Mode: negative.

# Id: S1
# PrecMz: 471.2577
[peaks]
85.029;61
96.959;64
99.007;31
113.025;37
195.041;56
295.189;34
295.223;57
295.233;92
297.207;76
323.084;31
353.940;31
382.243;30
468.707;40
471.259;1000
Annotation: Ion formula probably C24H39O9-. This ion alone may not settle the call. RT 446 s. CE 15.

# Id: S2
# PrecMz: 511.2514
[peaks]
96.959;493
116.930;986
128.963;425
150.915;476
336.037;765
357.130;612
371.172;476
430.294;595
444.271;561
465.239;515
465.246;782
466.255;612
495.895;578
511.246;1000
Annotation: The ion is C24H40NaO10-. This ion alone may not settle the call. Much of the strong signal is not assigned to this ion. RT 449 s. CE 15.

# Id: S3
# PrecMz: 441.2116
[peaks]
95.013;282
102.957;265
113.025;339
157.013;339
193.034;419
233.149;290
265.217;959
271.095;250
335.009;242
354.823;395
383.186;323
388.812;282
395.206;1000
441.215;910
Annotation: Ion formula probably C22H33O9-. A better scan would help confirm this. RT 451 s. CE 15.

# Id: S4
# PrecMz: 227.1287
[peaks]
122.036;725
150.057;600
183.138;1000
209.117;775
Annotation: C12H19O4-; most likely C12H20O4 as [M-H]-. No structure assigned. RT 454 s. CE 15.
Peak formulas, by exact mass: 183.138 C11H19O2- loss of CO2 | 209.117 C12H17O3- loss of H2O

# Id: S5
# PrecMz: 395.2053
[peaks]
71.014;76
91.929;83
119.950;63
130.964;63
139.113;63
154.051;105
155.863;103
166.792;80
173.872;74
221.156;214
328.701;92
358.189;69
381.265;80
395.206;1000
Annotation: Ion formula probably C21H31O7-. A better scan would help confirm this. RT 458 s. CE 15.

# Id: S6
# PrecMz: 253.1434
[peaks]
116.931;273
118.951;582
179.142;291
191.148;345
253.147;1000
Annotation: The ion is C14H21O4-. A better scan would help confirm this. Much of the strong signal is not assigned to this ion. RT 459 s. CE 15.

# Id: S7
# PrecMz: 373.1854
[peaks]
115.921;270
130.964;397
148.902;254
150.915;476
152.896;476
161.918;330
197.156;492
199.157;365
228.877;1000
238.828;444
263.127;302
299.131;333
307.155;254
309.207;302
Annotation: Ion formula probably C18H29O8-. A better scan would help confirm this. Much of the strong signal is not assigned to this ion. RT 460 s. CE 15.

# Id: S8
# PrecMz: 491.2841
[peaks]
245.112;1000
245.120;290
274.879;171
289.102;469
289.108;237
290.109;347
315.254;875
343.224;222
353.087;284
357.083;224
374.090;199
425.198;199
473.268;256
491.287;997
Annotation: Losses from the precursor: C6H8O6 to 315.254. RT 463 s. CE 15.

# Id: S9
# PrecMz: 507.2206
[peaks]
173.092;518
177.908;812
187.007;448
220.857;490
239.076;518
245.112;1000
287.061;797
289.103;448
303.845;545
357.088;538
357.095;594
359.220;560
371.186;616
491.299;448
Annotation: Ion formula probably C26H35O10-. A better scan would help confirm this. Much of the strong signal is not assigned to this ion. RT 463 s. CE 15.

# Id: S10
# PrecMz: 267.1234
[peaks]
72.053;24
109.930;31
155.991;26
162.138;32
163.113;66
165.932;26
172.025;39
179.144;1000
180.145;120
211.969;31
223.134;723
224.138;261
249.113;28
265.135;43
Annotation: C14H19O5-; most likely C14H20O5 as [M-H]-. No structure assigned. A better scan would help confirm this. RT 465 s. CE 15.
Peak formulas, by exact mass: 163.113 C11H15O- loss of C3H4O4 | 179.144 C12H19O- loss of C2O4 | 223.134 C13H19O3- loss of CO2
Structure candidates for C14H20O5 [M-H]-, most likely first: CCCCCc1oc(CCC(=O)O)c(C(=O)O)c1C (31%) | 2-(1-carboxyethyl)-4-methyl-5-pentylfuran-3-carboxylic acid, CCCCCc1oc(C(C)C(=O)O)c(C(=O)O)c1C (3%) | none of these (66%)

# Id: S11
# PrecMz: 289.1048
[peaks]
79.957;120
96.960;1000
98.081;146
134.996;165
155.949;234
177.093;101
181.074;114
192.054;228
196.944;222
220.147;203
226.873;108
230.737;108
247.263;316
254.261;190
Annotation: The ion is C14H18NaO5-. This ion alone may not settle the call. Much of the strong signal is not assigned to this ion. RT 467 s. CE 15.

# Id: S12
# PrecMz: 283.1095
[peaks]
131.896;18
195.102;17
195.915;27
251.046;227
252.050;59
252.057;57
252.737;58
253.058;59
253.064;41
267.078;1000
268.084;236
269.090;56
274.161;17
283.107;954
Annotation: Tentative formulas, best first: C16H15N2O3- (score 0.52, explains 39%); C14H20O4P- (score 0.23, explains 33%). Top candidate: [M-H]- of C16H16N2O3. Assuming C16H15N2O3-: fragment formulas: 267.078 C15H11N2O3-, 253.064 C14H9N2O3-. RT 471 s. CE 15.

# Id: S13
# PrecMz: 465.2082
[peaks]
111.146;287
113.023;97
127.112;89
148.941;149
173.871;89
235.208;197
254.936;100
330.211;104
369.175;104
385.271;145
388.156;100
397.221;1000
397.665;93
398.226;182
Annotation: Ion formula probably C22H34NaO9-. This ion alone may not settle the call. RT 474 s. CE 15.
Peak formulas, by exact mass: 113.023 C3H6NaO3- | 127.112 C8H15O- | 235.208 C16H27O-

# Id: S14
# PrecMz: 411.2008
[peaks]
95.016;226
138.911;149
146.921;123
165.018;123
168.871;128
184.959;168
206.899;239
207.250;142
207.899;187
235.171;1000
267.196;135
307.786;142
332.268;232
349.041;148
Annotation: Ion formula probably C21H31O8-. A better scan would help confirm this. Much of the strong signal is not assigned to this ion. RT 479 s. CE 15.

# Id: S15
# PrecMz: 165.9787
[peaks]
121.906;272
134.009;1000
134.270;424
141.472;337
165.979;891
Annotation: The ion is C7H4NS2-. A better scan would help confirm this. Much of the strong signal is not assigned to this ion. RT 482 s. CE 15.

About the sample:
Mass spectrometer: Waters SYNAPT G2-S
